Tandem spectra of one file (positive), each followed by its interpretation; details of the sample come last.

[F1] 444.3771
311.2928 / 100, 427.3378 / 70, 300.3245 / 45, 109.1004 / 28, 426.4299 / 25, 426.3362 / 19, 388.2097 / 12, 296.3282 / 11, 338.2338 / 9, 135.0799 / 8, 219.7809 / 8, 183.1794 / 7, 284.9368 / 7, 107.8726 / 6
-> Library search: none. No formula scored well. Small ions: 109.1004 C8H13+. It comes off at 1690 s.

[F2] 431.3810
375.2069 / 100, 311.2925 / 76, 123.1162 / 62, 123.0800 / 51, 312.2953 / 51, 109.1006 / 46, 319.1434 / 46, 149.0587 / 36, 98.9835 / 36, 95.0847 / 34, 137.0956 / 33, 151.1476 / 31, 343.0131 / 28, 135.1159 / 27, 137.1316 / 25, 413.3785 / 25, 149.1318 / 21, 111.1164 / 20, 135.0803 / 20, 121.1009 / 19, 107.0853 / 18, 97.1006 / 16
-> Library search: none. No formula scored well. Small ions: 151.1476 C11H19+, 149.1318 C11H17+, 137.1316 C10H17+, 135.1159 C10H15+, 135.0803 C9H11O+, 123.1162 C9H15+, 121.1009 C9H13+, 111.1164 C8H15+, 109.1006 C8H13+, 107.0853 C8H11+, 97.1006 C7H13+, 95.0847 C7H11+. It comes off at 1726 s.

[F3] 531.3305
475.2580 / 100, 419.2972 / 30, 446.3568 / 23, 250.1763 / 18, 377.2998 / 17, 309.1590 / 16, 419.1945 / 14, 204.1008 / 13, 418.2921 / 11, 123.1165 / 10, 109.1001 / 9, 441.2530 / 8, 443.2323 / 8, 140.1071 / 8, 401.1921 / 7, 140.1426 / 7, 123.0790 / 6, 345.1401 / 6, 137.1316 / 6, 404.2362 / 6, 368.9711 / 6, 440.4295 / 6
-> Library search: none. No formula scored well. Small ions: 140.1426 C9H18N+, 140.1071 C8H14NO+, 137.1316 C10H17+, 123.1165 C9H15+, 109.1001 C8H13+. It comes off at 1724 s.

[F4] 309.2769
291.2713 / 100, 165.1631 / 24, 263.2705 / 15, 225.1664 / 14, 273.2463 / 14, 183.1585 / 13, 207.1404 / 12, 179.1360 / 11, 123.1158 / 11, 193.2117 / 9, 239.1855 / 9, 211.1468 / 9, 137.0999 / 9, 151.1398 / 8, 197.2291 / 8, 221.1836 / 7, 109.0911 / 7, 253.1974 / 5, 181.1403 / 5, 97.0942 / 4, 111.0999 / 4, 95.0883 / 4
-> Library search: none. No formula scored well. Small ions: 165.1631 C12H21+, 123.1158 C9H15+. It comes off at 1626 s.

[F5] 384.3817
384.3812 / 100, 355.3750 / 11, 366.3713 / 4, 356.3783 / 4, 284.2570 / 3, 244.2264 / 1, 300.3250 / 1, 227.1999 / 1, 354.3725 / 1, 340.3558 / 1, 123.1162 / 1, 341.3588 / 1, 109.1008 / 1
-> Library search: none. No formula scored well. Small ions: 123.1162 C9H15+. It comes off at 1714 s.

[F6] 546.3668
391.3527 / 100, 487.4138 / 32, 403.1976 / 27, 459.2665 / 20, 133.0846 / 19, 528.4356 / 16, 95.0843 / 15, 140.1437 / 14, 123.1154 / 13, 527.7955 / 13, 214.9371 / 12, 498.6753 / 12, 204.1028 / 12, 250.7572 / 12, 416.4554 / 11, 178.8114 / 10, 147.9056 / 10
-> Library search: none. No formula scored well. Small ions: 140.1437 C9H18N+, 95.0843 C7H11+. It comes off at 1662 s.

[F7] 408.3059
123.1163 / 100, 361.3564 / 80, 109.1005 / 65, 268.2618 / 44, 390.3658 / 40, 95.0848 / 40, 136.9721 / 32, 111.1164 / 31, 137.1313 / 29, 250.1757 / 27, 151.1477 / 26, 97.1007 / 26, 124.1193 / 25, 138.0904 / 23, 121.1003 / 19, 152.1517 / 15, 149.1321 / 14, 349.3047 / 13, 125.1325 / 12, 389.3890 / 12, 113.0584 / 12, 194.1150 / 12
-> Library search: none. No formula scored well. Small ions: 151.1477 C11H19+, 149.1321 C11H17+, 137.1313 C10H17+, 125.1325 C9H17+, 123.1163 C9H15+, 121.1003 C9H13+, 111.1164 C8H15+, 109.1005 C8H13+, 97.1007 C7H13+, 95.0848 C7H11+. It comes off at 1682 s.

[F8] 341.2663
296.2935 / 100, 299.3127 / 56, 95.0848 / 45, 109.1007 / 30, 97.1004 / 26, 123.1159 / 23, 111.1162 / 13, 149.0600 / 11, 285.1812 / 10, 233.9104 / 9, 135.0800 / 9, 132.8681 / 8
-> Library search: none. No formula scored well. Small ions: 123.1159 C9H15+, 111.1162 C8H15+, 109.1007 C8H13+, 97.1004 C7H13+, 95.0848 C7H11+. It comes off at 1626 s.

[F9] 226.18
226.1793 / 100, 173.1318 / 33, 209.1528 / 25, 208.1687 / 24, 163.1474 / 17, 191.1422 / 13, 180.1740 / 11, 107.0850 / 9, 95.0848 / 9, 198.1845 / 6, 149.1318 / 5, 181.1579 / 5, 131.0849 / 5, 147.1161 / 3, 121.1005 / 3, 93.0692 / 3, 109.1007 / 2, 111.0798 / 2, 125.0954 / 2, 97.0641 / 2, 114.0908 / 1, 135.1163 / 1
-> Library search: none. No formula scored well. Small ions: 163.1474 C12H19+, 149.1318 C11H17+, 121.1005 C9H13+, 109.1007 C8H13+, 107.0850 C8H11+, 95.0848 C7H11+, 93.0692 C7H9+. It comes off at 1625 s.

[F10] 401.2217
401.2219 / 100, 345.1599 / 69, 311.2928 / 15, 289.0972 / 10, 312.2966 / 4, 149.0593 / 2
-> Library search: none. No formula scored well. It comes off at 1723 s.

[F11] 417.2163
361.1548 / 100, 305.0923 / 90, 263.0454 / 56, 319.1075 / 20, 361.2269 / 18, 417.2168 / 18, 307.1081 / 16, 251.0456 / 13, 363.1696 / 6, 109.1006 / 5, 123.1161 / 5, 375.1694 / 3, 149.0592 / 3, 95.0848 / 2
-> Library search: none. No formula scored well. It comes off at 1730 s.

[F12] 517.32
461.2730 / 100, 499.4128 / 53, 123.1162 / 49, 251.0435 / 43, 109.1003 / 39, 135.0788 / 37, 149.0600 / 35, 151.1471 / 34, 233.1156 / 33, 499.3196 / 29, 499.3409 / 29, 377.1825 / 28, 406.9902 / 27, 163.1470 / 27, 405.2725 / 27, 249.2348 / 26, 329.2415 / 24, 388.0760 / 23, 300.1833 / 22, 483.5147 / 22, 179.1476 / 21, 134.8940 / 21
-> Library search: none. No formula scored well. Small ions: 163.1470 C12H19+, 151.1471 C11H19+, 123.1162 C9H15+, 109.1003 C8H13+. It comes off at 1675 s.

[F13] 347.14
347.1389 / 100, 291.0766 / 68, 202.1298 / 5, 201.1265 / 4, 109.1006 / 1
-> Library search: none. No formula scored well. It comes off at 1663 s.

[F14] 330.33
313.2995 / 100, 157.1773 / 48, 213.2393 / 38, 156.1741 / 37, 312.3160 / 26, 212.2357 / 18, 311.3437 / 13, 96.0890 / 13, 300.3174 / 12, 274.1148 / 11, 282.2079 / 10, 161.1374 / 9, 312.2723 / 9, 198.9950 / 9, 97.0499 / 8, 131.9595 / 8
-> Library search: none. No formula scored well. Small ions: 97.0499 C3H5N4+. It comes off at 1743 s.

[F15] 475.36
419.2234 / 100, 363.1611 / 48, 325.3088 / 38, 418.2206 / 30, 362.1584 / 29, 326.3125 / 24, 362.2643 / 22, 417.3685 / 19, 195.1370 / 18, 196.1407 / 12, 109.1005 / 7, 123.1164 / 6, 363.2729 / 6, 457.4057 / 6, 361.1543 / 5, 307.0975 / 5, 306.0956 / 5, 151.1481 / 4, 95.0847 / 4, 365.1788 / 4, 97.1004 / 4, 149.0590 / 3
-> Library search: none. No formula scored well. Small ions: 123.1164 C9H15+, 109.1005 C8H13+. It comes off at 1718 s.

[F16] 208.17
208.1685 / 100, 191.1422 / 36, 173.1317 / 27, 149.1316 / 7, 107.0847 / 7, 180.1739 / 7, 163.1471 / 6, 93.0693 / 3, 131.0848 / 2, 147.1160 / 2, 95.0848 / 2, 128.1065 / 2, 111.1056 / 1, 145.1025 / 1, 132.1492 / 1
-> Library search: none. No formula scored well. Small ions: 163.1471 C12H19+, 149.1316 C11H17+, 147.1160 C11H15+, 107.0847 C8H11+, 95.0848 C7H11+, 93.0693 C7H9+. It comes off at 1633 s.

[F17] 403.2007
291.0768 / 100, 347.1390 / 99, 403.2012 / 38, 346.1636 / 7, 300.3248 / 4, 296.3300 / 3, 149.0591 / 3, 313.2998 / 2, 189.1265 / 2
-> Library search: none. No formula scored well. It comes off at 1654 s.

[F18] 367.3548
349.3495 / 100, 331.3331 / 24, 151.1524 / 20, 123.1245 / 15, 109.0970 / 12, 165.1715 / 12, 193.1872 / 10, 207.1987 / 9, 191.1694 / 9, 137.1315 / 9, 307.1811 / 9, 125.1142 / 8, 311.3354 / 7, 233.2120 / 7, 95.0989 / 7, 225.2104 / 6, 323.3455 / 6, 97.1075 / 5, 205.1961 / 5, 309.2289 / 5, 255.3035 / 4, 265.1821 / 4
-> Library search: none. No formula scored well. Small ions: 137.1315 C10H17+. It comes off at 1693 s.

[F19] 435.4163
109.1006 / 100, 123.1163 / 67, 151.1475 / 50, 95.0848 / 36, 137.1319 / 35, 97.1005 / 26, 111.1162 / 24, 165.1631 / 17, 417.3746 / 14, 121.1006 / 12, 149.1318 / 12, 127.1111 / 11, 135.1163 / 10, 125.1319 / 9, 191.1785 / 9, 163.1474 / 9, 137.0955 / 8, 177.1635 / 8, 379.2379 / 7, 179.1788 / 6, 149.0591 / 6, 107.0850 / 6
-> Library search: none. No formula scored well. Small ions: 165.1631 C12H21+, 163.1474 C12H19+, 151.1475 C11H19+, 149.1318 C11H17+, 137.1319 C10H17+, 135.1163 C10H15+, 125.1319 C9H17+, 123.1163 C9H15+, 121.1006 C9H13+, 111.1162 C8H15+, 109.1006 C8H13+, 107.0850 C8H11+, 97.1005 C7H13+, 95.0848 C7H11+. It comes off at 1702 s.

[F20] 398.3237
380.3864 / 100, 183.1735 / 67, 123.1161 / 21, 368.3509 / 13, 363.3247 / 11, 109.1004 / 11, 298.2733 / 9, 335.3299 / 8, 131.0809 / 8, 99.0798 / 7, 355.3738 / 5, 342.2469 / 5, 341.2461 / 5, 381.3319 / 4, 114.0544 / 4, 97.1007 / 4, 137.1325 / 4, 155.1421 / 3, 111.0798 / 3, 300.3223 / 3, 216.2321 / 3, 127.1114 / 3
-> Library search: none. No formula scored well. Small ions: 123.1161 C9H15+, 109.1004 C8H13+. It comes off at 1637 s.

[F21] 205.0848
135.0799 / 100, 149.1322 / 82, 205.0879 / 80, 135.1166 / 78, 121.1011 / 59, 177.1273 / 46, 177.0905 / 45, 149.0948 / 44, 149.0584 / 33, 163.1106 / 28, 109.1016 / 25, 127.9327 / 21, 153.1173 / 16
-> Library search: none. No formula scored well. Small ions: 121.1011 C9H13+, 109.1016 C8H13+. It comes off at 1678 s.

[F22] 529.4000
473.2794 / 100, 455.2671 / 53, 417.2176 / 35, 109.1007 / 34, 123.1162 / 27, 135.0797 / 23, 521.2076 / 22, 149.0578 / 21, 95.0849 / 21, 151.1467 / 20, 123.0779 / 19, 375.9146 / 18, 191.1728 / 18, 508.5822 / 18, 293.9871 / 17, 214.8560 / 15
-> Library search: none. No formula scored well. Small ions: 151.1467 C11H19+, 123.1162 C9H15+, 109.1007 C8H13+, 95.0849 C7H11+. It comes off at 1729 s.

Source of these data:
Organism or sample type: Homo sapiens
Mass spectrometer: LTQ Orbitrap Velos
Preparation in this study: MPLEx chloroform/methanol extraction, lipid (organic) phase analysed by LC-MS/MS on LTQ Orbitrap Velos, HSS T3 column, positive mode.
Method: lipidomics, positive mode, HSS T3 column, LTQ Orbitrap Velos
Treatment: icMERS-CoV infection
Extract: MPLEx chloroform phase (lipids)
Material: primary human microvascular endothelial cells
Time: 48 h
Project: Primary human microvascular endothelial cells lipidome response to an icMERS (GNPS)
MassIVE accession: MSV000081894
